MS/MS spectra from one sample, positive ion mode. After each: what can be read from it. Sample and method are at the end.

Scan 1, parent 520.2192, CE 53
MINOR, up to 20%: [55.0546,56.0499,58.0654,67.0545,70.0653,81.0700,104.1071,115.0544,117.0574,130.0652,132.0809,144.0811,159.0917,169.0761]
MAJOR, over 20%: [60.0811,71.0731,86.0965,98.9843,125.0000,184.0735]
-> Small ions: 130.0652 C9H8N+, 115.0544 C9H7+, 104.1071 C5H14NO+, 86.0965 C5H12N+, 60.0811 C3H10N+, 58.0654 C3H8N+, 56.0499 C3H6N+. Often a marker: 104.1071 (choline); isomers are possible. The spectrum may be mixed. RT = 540 s

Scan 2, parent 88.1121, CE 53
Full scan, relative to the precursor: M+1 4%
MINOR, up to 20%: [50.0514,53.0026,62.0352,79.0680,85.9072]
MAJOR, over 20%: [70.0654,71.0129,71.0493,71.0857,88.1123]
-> The ion is C5H14N+. RT = 569 s

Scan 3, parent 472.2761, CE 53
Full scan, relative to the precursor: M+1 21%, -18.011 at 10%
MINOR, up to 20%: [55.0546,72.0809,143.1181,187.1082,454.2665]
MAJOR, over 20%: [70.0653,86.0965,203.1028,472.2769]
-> C21H38N5O7+; most likely C21H37N5O7 as [M+H]+. No structure assigned. Likely class: Polypeptides. RT = 585 s.
Peak assignments: 55.0546: C4H7+ | 70.0653: C4H8N+ | 72.0809: C4H10N+ | 86.0965: C5H12N+ | 143.1181: C7H15N2O+ | 187.1082: C8H15N2O3+ | 203.1028: C8H15N2O4+ | 472.2769: C21H38N5O7+ (precursor)

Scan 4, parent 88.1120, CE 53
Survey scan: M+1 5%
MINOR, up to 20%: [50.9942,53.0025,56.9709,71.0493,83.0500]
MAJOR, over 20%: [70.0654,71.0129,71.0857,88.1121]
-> The ion is C5H14N+. RT = 591 s

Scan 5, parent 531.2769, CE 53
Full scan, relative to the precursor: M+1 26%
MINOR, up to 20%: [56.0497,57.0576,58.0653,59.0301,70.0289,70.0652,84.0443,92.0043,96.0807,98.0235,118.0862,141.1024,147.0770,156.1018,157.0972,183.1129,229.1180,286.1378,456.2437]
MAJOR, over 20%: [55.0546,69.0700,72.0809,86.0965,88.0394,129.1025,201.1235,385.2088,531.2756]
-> Tentative composition C22H39N6O9+. This spectrum alone may not be enough to confirm it. RT = 598 s.
Peak assignments: 55.0546: C4H7+ | 58.0653: C3H8N+ | 69.0700: C5H9+ | 70.0652: C4H8N+ | 72.0809: C4H10N+ | 84.0443: C4H6NO+ | 86.0965: C5H12N+ | 88.0394: C3H6NO2+ | 96.0807: C6H10N+ | 98.0235: C4H4NO2+ | 118.0862: C5H12NO2+ | 129.1025: C6H13N2O+ | 141.1024: C7H13N2O+ | 156.1018: C8H14NO2+ | 183.1129: C9H15N2O2+ | 201.1235: C9H17N2O3+ | 229.1180: C10H17N2O4+ | 385.2088: C17H29N4O6+ | 531.2756: C22H39N6O9+ (precursor)

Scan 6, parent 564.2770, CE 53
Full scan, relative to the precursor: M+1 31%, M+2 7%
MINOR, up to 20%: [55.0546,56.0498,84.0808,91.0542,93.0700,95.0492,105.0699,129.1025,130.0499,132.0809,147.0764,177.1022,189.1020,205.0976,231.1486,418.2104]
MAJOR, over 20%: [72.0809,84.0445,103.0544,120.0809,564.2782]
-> Small ions: 147.0764 C5H11N2O3+, 132.0809 C9H10N+, 130.0499 C5H8NO3+, 129.1025 C6H13N2O+, 120.0809 C8H10N+, 103.0544 C8H7+, 84.0808 C5H10N+, 84.0445 C4H6NO+, 72.0809 C4H10N+, 55.0546 C4H7+. Often a marker: 120.0809 (phenylalanine immonium), 84.0445 (glutamate or glutamine fragment); isomers are possible. Candidate ion formulas, none certain: C24H42N3O12+ 0.42. RT = 605 s

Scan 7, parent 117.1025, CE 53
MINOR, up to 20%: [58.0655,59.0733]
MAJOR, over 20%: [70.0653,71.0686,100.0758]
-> Small ions: 100.0758 C5H10NO+, 70.0653 C4H8N+, 58.0655 C3H8N+. Often a marker: 70.0653 (proline immonium); isomers are possible. The spectrum may be mixed. RT = 608 s

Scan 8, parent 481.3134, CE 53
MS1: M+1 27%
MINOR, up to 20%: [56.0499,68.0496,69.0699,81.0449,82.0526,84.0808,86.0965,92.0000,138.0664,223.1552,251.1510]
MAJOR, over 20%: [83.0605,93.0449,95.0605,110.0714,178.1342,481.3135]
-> Small ions: 110.0714 C5H8N3+, 95.0605 C5H7N2+, 93.0449 C5H5N2+, 86.0965 C5H12N+, 83.0605 C4H7N2+, 81.0449 C4H5N2+, 68.0496 C4H6N+, 56.0499 C3H6N+. Often a marker: 110.0714 (histidine immonium), 86.0965 (leucine or isoleucine immonium); isomers are possible. Candidate ion formulas, none certain: C23H41N6O5+ 0.35. RT = 608 s

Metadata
Species: Mus musculus
Acquired on: Thermo Q Exactive Orbitrap
Time: 4 h after injection
Treatment: intracerebroventricular leptin
Dose: 3 µg per mouse
Material: duodenum intestinal content
This injection: sample source: Intestinal content; treatment group: Leptin
Data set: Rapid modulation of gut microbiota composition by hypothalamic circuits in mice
